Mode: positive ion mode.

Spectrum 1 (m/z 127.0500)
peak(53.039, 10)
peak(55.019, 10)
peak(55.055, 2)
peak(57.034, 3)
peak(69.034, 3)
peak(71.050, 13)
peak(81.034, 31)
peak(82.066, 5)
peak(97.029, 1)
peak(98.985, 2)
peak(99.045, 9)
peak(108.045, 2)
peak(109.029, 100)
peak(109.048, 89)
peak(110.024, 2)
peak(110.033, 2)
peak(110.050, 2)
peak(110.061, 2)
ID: Best ion formula, uncertain: C5H7N2O2+. Retention time: 2.1 min.

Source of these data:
Source given for the study: cereal vinegar sediment (food)
Mass spectrometer: Q Exactive HF-X
Preparation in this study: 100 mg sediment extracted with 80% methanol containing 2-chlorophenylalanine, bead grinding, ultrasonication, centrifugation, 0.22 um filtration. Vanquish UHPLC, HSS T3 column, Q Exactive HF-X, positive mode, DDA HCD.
Extract: 80% methanol
Material: cereal vinegar sediment
Method: positive mode, HSS T3, Q Exactive HF-X
Project: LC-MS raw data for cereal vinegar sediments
